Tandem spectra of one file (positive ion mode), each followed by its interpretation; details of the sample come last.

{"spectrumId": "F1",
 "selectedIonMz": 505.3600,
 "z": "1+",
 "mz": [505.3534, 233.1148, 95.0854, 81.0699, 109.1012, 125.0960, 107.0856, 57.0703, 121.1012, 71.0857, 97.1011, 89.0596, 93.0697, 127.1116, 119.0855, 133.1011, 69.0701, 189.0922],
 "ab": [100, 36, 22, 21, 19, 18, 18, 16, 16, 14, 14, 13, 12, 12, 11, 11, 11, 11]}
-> By mass alone: 133.1011 C10H13+, 119.0855 C9H11+, 109.1012 C8H13+, 107.0856 C8H11+, 97.1011 C7H13+, 95.0854 C7H11+, 93.0697 C7H9+, 89.0596 C4H9O2+, 81.0699 C6H9+, 71.0857 C5H11+, 69.0701 C5H9+, 57.0703 C4H9+. Often a marker: 89.0596 (polyethylene glycol unit); isomers are possible. Observed at 331 s.

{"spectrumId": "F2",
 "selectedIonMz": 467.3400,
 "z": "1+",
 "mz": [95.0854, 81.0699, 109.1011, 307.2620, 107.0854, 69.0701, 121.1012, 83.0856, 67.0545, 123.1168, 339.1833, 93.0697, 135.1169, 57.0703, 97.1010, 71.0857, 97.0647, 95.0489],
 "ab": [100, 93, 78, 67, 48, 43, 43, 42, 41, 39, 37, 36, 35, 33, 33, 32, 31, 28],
 "annotation": ["C7H11+", "C6H9+", "C8H13+", "C20H35O2+", "C8H11+", "C5H9+", "", "C6H11+", "C5H7+", "C9H15+", "", "C7H9+", "C10H15+", "C4H9+", "C7H13+", "C5H11+", "C6H9O+", "C6H7O+"]}
-> Best ion formula, uncertain: C27H47O6+. Estimated probability 0.69. Observed at 331 s.

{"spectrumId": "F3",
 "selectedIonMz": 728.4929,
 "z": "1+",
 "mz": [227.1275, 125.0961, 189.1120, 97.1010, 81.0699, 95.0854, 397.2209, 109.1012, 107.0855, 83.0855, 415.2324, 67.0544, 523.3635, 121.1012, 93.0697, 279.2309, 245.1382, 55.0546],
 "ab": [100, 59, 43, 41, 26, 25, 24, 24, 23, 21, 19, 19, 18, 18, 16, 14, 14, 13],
 "annotation": ["C12H19O4+", "", "C9H17O4+", "C7H13+", "C6H9+", "C7H11+", "C21H33O7+", "C8H13+", "C8H11+", "C6H11+", "C21H35O8+", "C5H7+", "C30H51O7+", "", "C7H9+", "C18H31O2+", "C12H21O5+", "C4H7+"]}
-> Best ion formula, uncertain: C39H70NO11+. Observed at 332 s.

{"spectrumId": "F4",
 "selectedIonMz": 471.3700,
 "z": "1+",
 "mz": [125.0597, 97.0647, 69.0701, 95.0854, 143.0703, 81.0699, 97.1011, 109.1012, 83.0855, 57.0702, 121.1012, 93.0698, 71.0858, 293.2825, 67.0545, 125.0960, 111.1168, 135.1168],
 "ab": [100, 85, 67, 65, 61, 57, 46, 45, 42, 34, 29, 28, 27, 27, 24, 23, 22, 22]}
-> By mass alone: 135.1168 C10H15+, 111.1168 C8H15+, 109.1012 C8H13+, 97.1011 C7H13+, 95.0854 C7H11+, 93.0698 C7H9+, 83.0855 C6H11+, 81.0699 C6H9+, 71.0858 C5H11+, 69.0701 C5H9+, 67.0545 C5H7+, 57.0702 C4H9+. Formula candidates: C27H51O6+ (score 0.46, explains 100%). Observed at 333 s.

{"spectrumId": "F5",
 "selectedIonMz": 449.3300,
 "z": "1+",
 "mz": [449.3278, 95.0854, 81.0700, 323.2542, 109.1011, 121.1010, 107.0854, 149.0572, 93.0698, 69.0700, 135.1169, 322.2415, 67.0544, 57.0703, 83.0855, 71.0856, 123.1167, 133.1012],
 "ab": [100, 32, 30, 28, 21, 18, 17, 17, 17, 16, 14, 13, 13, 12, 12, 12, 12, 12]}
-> By mass alone: 135.1169 C10H15+, 133.1012 C10H13+, 123.1167 C9H15+, 109.1011 C8H13+, 107.0854 C8H11+, 95.0854 C7H11+, 93.0698 C7H9+, 83.0855 C6H11+, 81.0700 C6H9+, 71.0856 C5H11+, 69.0700 C5H9+, 67.0544 C5H7+, 57.0703 C4H9+. Observed at 333 s.

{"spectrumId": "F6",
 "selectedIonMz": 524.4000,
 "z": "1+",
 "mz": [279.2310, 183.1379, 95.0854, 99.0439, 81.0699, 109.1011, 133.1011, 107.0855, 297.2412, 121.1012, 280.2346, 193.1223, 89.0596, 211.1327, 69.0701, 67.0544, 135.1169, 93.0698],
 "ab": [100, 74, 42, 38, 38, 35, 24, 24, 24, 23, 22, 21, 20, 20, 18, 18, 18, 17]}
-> By mass alone: 135.1169 C10H15+, 133.1011 C10H13+, 109.1011 C8H13+, 107.0855 C8H11+, 95.0854 C7H11+, 93.0698 C7H9+, 89.0596 C4H9O2+, 81.0699 C6H9+, 69.0701 C5H9+, 67.0544 C5H7+. Often a marker: 89.0596 (polyethylene glycol unit); isomers are possible. Observed at 333 s.

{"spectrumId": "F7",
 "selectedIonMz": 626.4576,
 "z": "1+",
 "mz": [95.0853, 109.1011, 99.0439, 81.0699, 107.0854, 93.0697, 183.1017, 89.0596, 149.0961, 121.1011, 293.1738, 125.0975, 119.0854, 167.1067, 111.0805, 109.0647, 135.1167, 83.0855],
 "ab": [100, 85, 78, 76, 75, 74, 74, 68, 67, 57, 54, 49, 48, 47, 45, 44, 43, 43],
 "annotation": ["C7H11+", "C8H13+", "C5H7O2+", "C6H9+", "C8H11+", "C7H9+", "C10H15O3+", "", "C10H13O+", "", "C17H25O4+", "", "C9H11+", "C10H15O2+", "C7H11O+", "C7H9O+", "C10H15+", "C6H11+"]}
-> Best ion formula, uncertain: C35H64NO8+. Estimated probability 0.67. Observed at 334 s.

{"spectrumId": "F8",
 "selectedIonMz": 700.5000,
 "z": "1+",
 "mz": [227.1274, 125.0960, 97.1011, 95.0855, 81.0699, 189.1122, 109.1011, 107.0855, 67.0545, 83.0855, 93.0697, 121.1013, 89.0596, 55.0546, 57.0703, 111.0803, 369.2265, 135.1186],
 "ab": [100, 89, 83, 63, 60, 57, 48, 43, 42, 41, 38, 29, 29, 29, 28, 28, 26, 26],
 "annotation": ["C12H19O4+", "", "C7H13+", "C7H11+", "C6H9+", "C9H17O4+", "C8H13+", "C8H11+", "C5H7+", "C6H11+", "C7H9+", "", "", "C4H7+", "C4H9+", "C7H11O+", "C20H33O6+", ""]}
-> Best ion formula, uncertain: C38H70NO10+. Observed at 334 s.

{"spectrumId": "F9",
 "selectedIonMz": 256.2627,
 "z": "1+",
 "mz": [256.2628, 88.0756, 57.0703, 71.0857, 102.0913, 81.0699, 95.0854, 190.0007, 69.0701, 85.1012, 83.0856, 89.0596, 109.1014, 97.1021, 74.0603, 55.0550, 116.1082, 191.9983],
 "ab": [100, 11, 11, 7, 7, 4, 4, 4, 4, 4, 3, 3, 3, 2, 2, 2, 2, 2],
 "annotation": ["C16H34NO+ (precursor)", "C4H10NO+", "C4H9+", "C5H11+", "C5H12NO+", "C6H9+", "C7H11+", "", "C5H9+", "C6H13+", "C6H11+", "", "C8H13+", "C7H13+", "C3H8NO+", "C4H7+", "", ""]}
-> [M+H]+ of C16H33NO; probably Palmitamide, CCCCCCCCCCCCCCCC(N)=O or a near isomer. Class: Fatty Acyls. Estimated probability 0.84. Observed at 334 s.
Structure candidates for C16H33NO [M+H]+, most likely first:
  Palmitamide, CCCCCCCCCCCCCCCC(N)=O 0.84
  something else 0.16

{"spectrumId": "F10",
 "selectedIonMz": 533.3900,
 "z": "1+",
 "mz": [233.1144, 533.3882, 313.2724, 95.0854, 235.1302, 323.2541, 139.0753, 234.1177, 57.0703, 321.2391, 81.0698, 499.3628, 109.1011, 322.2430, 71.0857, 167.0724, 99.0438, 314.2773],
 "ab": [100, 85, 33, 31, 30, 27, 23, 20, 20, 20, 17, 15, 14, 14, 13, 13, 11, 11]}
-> By mass alone: 109.1011 C8H13+, 95.0854 C7H11+, 81.0698 C6H9+, 71.0857 C5H11+, 57.0703 C4H9+. Observed at 336 s.

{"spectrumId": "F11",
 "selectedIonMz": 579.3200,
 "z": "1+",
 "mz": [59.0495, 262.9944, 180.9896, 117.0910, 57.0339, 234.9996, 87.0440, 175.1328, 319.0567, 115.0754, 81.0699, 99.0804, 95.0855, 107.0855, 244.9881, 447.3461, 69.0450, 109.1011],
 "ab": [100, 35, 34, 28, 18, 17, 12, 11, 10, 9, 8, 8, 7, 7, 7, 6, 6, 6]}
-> By mass alone: 109.1011 C8H13+, 107.0855 C8H11+, 95.0855 C7H11+, 87.0440 C4H7O2+, 81.0699 C6H9+, 69.0450 C3H5N2+, 59.0495 C3H7O+, 57.0339 C3H5O+. Observed at 337 s.

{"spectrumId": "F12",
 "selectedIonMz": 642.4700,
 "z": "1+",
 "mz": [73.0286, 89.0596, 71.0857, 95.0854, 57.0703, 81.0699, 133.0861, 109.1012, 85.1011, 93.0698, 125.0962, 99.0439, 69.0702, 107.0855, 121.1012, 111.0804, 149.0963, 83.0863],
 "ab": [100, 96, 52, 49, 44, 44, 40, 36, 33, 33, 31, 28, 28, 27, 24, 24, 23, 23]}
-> By mass alone: 109.1012 C8H13+, 107.0855 C8H11+, 95.0854 C7H11+, 93.0698 C7H9+, 89.0596 C4H9O2+, 85.1011 C6H13+, 83.0863 C6H11+, 81.0699 C6H9+, 73.0286 C3H5O2+, 71.0857 C5H11+, 69.0702 C5H9+, 57.0703 C4H9+. Often a marker: 89.0596 (polyethylene glycol unit); isomers are possible. Observed at 337 s.

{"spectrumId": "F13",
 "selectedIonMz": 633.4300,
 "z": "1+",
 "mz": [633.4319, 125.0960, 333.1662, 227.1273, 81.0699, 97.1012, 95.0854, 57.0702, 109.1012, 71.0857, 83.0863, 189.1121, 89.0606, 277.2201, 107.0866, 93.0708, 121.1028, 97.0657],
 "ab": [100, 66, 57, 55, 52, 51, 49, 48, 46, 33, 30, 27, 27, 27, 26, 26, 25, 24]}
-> By mass alone: 109.1012 C8H13+, 107.0866 C8H11+, 97.1012 C7H13+, 97.0657 C6H9O+, 95.0854 C7H11+, 93.0708 C7H9+, 89.0606 C4H9O2+, 83.0863 C6H11+, 81.0699 C6H9+, 71.0857 C5H11+, 57.0702 C4H9+. Often a marker: 89.0606 (polyethylene glycol unit); isomers are possible. Observed at 337 s.

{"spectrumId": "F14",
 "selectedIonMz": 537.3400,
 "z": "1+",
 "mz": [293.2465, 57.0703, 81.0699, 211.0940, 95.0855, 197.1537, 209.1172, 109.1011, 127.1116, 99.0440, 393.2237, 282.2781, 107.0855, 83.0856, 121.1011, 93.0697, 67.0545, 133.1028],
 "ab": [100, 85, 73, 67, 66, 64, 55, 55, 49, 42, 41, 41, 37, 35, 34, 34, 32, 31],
 "annotation": ["", "C4H9+", "C6H9+", "C9H16NaO4+", "C7H11+", "C12H21O2+", "C12H17O3+", "C8H13+", "C8H15O+", "C5H7O2+", "C20H34NaO6+", "", "C8H11+", "C6H11+", "", "C7H9+", "C5H7+", ""]}
-> Best ion formula, uncertain: C28H50NaO8+. Observed at 338 s.

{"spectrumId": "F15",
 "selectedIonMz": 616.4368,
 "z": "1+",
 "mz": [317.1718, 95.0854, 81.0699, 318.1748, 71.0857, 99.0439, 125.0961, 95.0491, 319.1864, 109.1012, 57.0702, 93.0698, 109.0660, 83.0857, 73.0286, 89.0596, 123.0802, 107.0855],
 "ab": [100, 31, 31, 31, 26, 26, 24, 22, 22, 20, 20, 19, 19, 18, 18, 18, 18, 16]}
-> By mass alone: 109.1012 C8H13+, 107.0855 C8H11+, 95.0854 C7H11+, 93.0698 C7H9+, 89.0596 C4H9O2+, 83.0857 C6H11+, 81.0699 C6H9+, 73.0286 C3H5O2+, 71.0857 C5H11+, 57.0702 C4H9+. Often a marker: 89.0596 (polyethylene glycol unit); isomers are possible. Observed at 338 s.

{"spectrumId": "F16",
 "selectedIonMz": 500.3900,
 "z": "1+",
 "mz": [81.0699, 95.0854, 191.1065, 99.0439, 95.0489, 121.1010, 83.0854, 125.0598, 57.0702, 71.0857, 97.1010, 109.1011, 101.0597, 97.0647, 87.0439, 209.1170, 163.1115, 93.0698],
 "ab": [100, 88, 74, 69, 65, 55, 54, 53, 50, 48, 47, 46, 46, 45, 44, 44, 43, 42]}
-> By mass alone: 109.1011 C8H13+, 97.1010 C7H13+, 95.0854 C7H11+, 93.0698 C7H9+, 87.0439 C4H7O2+, 83.0854 C6H11+, 81.0699 C6H9+, 71.0857 C5H11+, 57.0702 C4H9+. Observed at 338 s.

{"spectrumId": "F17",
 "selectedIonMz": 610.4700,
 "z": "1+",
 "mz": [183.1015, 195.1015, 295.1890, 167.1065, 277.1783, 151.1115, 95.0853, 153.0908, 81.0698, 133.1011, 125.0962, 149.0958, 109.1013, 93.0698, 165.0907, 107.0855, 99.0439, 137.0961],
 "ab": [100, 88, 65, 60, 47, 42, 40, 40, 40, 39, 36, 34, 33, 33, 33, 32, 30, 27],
 "annotation": ["C10H15O3+", "C11H15O3+", "C17H27O4+", "C10H15O2+", "C17H25O3+", "C10H15O+", "C7H11+", "C9H13O2+", "C6H9+", "C10H13+", "", "C10H13O+", "C8H13+", "C7H9+", "C10H13O2+", "C8H11+", "C5H7O2+", "C9H13O+"]}
-> Best ion formula, uncertain: C35H64NO7+. Estimated probability 0.54. Observed at 338 s.

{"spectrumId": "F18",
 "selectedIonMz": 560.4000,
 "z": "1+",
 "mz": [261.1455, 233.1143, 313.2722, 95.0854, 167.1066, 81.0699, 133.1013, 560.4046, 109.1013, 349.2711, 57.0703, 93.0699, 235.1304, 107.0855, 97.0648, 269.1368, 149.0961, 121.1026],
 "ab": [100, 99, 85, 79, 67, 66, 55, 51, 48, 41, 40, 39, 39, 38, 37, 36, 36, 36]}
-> By mass alone: 133.1013 C10H13+, 109.1013 C8H13+, 107.0855 C8H11+, 95.0854 C7H11+, 93.0699 C7H9+, 81.0699 C6H9+, 57.0703 C4H9+. Observed at 339 s.

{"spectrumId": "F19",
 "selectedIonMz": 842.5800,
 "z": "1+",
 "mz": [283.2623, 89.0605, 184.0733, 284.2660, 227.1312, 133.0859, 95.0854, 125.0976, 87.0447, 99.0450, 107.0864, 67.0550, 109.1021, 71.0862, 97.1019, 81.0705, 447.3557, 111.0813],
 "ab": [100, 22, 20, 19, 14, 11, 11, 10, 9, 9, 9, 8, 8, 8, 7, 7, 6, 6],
 "annotation": ["C18H35O2+", "", "", "", "", "", "C7H11+", "", "C4H7O2+", "C5H7O2+", "C8H11+", "C5H7+", "C8H13+", "C5H11+", "C7H13+", "C6H9+", "", "C7H11O+"]}
-> Best ion formula, uncertain: C46H87KNNaO6P+. Another ion of the same compound would help confirm this. Estimated probability 0.58. Observed at 339 s.

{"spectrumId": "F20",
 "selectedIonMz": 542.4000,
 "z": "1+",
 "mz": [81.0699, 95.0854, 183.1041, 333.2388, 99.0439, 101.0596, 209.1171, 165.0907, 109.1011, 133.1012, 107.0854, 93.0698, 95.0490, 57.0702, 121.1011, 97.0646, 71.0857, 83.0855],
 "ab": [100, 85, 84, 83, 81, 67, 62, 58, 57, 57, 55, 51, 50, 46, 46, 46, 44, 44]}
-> By mass alone: 133.1012 C10H13+, 109.1011 C8H13+, 107.0854 C8H11+, 95.0854 C7H11+, 93.0698 C7H9+, 83.0855 C6H11+, 81.0699 C6H9+, 71.0857 C5H11+, 57.0702 C4H9+. Observed at 339 s.

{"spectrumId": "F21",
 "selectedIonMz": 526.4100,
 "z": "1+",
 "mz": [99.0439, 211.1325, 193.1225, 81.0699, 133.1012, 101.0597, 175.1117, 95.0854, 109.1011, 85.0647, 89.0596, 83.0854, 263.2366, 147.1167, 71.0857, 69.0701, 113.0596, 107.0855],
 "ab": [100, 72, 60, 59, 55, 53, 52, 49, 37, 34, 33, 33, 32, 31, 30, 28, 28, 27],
 "annotation": ["C5H7O2+", "C12H19O3+", "C12H17O2+", "C6H9+", "C10H13+", "C5H9O2+", "C12H15O+", "C7H11+", "C8H13+", "C5H9O+", "", "C6H11+", "C18H31O+", "C11H15+", "C5H11+", "C5H9+", "C6H9O2+", "C8H11+"]}
-> C30H56NO6+; most likely C30H52O6 as [M+NH4]+. No structure assigned. Estimated probability 0.90. Observed at 340 s.

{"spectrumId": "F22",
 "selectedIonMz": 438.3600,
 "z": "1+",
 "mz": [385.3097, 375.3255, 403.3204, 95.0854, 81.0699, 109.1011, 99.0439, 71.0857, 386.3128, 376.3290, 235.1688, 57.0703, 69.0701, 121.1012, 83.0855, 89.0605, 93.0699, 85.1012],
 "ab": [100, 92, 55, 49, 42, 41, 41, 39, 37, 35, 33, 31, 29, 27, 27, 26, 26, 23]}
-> By mass alone: 109.1011 C8H13+, 95.0854 C7H11+, 93.0699 C7H9+, 89.0605 C4H9O2+, 85.1012 C6H13+, 83.0855 C6H11+, 81.0699 C6H9+, 71.0857 C5H11+, 69.0701 C5H9+, 57.0703 C4H9+. Often a marker: 89.0605 (polyethylene glycol unit); isomers are possible. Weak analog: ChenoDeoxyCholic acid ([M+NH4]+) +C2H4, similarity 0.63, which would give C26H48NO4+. Observed at 340 s.

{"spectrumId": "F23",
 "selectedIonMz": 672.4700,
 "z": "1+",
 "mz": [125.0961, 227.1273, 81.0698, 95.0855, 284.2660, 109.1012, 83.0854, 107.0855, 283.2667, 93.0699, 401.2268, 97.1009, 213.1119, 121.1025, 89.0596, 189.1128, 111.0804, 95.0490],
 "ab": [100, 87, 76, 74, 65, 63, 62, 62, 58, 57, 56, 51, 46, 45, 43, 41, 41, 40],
 "annotation": ["", "C12H19O4+", "C6H9+", "C7H11+", "", "C8H13+", "C6H11+", "C8H11+", "", "C7H9+", "", "C7H13+", "C11H17O4+", "", "", "C9H17O4+", "C7H11O+", "C6H7O+"]}
-> Best ion formula, uncertain: C36H66NO10+. A better scan would help confirm this. Estimated probability 0.73. Observed at 340 s.

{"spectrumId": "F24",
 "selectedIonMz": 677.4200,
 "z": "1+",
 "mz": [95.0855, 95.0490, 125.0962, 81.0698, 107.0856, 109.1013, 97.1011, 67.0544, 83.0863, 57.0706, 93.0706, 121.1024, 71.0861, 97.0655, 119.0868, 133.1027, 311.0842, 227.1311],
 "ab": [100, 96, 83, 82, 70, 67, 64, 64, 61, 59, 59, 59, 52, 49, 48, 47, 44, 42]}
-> By mass alone: 109.1013 C8H13+, 107.0856 C8H11+, 97.1011 C7H13+, 97.0655 C6H9O+, 95.0855 C7H11+, 93.0706 C7H9+, 83.0863 C6H11+, 81.0698 C6H9+, 71.0861 C5H11+, 67.0544 C5H7+, 57.0706 C4H9+. Observed at 340 s.

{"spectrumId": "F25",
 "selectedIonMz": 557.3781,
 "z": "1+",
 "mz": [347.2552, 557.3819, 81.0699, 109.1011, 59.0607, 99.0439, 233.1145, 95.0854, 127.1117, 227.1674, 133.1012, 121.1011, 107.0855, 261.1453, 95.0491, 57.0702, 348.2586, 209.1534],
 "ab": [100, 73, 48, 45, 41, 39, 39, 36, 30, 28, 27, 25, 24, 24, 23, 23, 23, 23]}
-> By mass alone: 133.1012 C10H13+, 109.1011 C8H13+, 107.0855 C8H11+, 95.0854 C7H11+, 81.0699 C6H9+, 59.0607 C2H7N2+, 57.0702 C4H9+. Formula candidates: C29H53N2O8+ (score 0.24, explains 92%). Observed at 341 s.

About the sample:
Organism or sample type: Homo sapiens
Mass spectrometer: Q Exactive
Preparation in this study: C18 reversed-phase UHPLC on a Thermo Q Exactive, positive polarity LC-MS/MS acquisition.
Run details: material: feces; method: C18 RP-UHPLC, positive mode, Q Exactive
Data set: ONR HumanStudy
MassIVE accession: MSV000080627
